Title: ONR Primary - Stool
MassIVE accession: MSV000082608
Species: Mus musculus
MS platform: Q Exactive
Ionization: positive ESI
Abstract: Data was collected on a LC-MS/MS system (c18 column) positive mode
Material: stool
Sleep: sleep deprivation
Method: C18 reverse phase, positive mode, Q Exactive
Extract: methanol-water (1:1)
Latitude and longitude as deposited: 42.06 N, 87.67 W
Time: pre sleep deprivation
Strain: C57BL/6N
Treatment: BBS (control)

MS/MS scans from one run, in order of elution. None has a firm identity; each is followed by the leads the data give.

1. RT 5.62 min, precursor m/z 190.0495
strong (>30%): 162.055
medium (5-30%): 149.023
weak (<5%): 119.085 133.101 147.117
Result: [M+H]+ of C10H7NO3; best candidate, uncertain: Kynurenic acid, O=C(O)c1cc(=O)c2ccccc2[nH]1.
Peak assignments: 149.023: C8H5O3+ (loss of C2H3N) | 162.055: C9H8NO2+ (loss of CO)
Chance of each structure for C10H7NO3 [M+H]+: Kynurenic acid, O=C(O)c1cc(=O)c2ccccc2[nH]1: 0.55 | something else: 0.45

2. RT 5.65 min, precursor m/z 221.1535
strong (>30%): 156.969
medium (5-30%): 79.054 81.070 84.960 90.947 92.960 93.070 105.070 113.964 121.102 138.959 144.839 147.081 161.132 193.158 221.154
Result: Best ion formula, uncertain: C14H21O2+. Much of the strong signal is not assigned to this ion.

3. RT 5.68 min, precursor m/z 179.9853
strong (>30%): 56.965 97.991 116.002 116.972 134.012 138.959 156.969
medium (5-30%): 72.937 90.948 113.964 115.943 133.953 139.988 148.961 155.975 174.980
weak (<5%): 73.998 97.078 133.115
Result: Probably not a sample metabolite as such: iron adduct ion, FeC5H6N3O+.

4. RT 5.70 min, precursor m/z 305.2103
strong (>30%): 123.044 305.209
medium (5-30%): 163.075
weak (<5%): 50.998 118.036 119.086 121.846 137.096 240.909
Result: Best ion formula, uncertain: C19H29O3+.
Peak assignments: 119.086: C9H11+ (loss of C10H18O3) | 123.044: C7H7O2+ (loss of C12H22O) | 137.096: C9H13O+ (loss of C10H16O2) | 163.075: C10H11O2+ (loss of C9H18O) | 305.209: precursor
Chance of each structure for C19H30O4 [M+H-H2O]+: 1-(3,5-dihydroxyphenyl)-12-hydroxytridecan-2-one, CC(O)CCCCCCCCCC(=O)Cc1cc(O)cc(O)c1: 0.17 | 13-(3,5-dihydroxyphenyl)-12-hydroxytridecan-6-one, CCCCCC(=O)CCCCCC(O)Cc1cc(O)cc(O)c1: 0.04 | something else: 0.79

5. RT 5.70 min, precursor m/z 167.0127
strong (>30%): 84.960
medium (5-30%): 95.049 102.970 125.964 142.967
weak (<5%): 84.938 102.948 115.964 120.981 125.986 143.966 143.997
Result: Reads as inorganic or metal-containing ion.

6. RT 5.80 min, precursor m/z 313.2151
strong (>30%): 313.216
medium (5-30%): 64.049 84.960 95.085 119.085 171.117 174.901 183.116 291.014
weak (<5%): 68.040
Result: Best ion formula, uncertain: C21H29O2+.
Peak assignments: 95.085: C7H11+ | 119.085: C9H11+ (loss of C12H18O2) | 171.117: C13H15+ (loss of C8H14O2) | 183.116: C14H15+ (loss of C7H14O2) | 313.216: precursor
Chance of each structure: COC1=CC2=CCC3C(=CCC4(C)C(=O)C(C)CC34)C2(C)CC1 as [M+H]+: 0.11 | C=CC1(C)C=C2C(O)CC3C(C)(C(=O)OC)CCCC3(C)C2CC1O as [M+H-2H2O]+: 0.04 | CC1=CC2=CCC3C(C(O)CC4(C)C(=O)C5CC5C34)C2(C)CC1 as [M+H]+: 0.03 | something else: 0.82

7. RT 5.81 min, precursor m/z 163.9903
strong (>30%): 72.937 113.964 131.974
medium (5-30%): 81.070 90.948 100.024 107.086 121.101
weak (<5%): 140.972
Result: Reads as inorganic or metal-containing ion.

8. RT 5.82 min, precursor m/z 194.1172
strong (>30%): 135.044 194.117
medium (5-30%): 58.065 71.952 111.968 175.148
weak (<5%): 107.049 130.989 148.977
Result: [M]+ of C11H16NO2; a weak lead is (4-carboxyphenyl)methyl-trimethylazanium, C[N+](C)(C)Cc1ccc(C(=O)O)cc1 or something close to it.
Peak assignments: 58.065: C3H8N+ (loss of C8H8O2) | 107.049: C7H7O+ (loss of C4H9NO) | 135.044: C8H7O2+ (loss of C3H9N) | 194.117: precursor
Chance of each structure for C11H16NO2 [M]+: (4-carboxyphenyl)methyl-trimethylazanium, C[N+](C)(C)Cc1ccc(C(=O)O)cc1: 0.49 | (3-carboxyphenyl)methyl-trimethylazanium, C[N+](C)(C)Cc1cccc(C(=O)O)c1: 0.06 | something else: 0.45
